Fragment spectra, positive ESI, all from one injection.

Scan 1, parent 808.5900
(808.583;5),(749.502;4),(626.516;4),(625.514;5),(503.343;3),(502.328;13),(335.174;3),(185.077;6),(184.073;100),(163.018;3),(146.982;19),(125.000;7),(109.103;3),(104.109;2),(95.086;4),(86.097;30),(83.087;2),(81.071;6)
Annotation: Small ions: 86.097 C5H12N+, 81.071 C6H9+. No formula scored well. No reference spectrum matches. RT = 468 s

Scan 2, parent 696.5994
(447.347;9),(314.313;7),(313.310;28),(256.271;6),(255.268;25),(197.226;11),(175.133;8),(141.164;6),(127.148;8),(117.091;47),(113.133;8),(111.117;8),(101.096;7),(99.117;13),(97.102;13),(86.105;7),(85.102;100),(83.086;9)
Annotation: Likely formula C38H78O9 ([M+NH4]+, ion C38H82NO9+). Confidence 0.88. RT = 424 s.
Structure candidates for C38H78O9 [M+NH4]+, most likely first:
  0.19 CCCCCCCCCCCCCCOCC(C)OCC(C)OCC(C)OCC(C)OCC(C)OCC(C)OCC(C)OCC(C)O (in silico)
  0.81 something else
Peak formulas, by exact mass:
  83.086 = C6H11+
  85.102 = C6H13+
  97.102 = C7H13+
  99.117 = C7H15+
  101.096 = C6H13O+
  111.117 = C8H15+
  113.133 = C8H17+
  117.091 = C6H13O2+
  127.148 = C9H19+
  141.164 = C10H21+
  175.133 = C9H19O3+
  197.226 = C14H29+
  255.268 = C17H35O+
  313.310 = C20H41O2+

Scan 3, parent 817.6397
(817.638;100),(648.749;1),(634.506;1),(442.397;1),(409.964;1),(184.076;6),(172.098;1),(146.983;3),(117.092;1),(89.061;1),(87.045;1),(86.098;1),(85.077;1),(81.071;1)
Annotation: Small ions: 117.092 C6H13O2+, 87.045 C4H7O2+. No formula scored well. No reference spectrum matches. RT = 458 s

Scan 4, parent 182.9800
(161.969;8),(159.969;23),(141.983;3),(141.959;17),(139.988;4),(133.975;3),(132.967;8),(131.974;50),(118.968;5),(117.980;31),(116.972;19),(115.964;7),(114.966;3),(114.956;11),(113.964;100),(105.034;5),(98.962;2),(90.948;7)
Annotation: Likely inorganic or metal-containing ion. Confidence 0.80. RT = 467 s

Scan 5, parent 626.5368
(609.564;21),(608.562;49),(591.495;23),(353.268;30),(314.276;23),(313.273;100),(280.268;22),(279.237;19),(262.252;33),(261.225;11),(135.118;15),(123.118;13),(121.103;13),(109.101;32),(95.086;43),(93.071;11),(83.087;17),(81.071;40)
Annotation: Composition C37H72NO6+; not identified further. This scan alone may not settle the call. RT = 432 s

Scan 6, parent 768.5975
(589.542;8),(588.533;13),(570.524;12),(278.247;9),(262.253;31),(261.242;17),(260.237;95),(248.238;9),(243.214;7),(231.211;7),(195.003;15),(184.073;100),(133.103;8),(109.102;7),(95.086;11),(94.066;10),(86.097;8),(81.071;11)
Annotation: Small ions: 109.102 C8H13+, 95.086 C7H11+, 94.066 C6H8N+, 86.097 C5H12N+, 81.071 C6H9+. No formula scored well. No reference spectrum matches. RT = 416 s

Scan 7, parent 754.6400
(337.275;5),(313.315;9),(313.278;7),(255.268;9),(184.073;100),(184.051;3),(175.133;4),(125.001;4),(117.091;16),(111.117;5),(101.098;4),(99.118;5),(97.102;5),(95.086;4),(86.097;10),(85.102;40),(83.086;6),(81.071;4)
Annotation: Small ions: 117.091 C6H13O2+, 97.102 C7H13+, 86.097 C5H12N+, 85.102 C6H13+, 83.086 C6H11+. No formula scored well. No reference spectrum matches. RT = 437 s

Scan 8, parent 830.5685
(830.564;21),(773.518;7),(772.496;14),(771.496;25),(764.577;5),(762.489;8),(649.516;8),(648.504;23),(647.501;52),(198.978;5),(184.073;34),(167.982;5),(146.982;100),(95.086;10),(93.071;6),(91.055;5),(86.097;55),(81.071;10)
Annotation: Likely formula C46H82NO8P ([M+Na]+, ion C46H82NNaO8P+). Class: Glycerophospholipids. Confidence 0.89. RT = 465 s.
Peak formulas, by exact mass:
  86.097 = C5H12N+
  91.055 = C7H7+
  95.086 = C7H11+
  146.982 = C2H5NaO4P+
  167.982 = C4H4NNaO3P+
  198.978 = C5H5NaO5P+
  771.496 = C43H73NaO8P+
  830.564 = precursor

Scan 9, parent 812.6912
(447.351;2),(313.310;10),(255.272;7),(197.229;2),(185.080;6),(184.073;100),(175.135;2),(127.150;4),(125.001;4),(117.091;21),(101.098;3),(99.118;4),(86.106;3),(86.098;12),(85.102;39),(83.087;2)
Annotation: Small ions: 117.091 C6H13O2+, 85.102 C6H13+. No formula scored well. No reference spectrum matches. RT = 460 s

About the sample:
Species: Zea mays
Acquired on: Q-Exactive
Health: infected
Method: Q-Exactive LC-MS/MS
Title: 3D-Maize I
MassIVE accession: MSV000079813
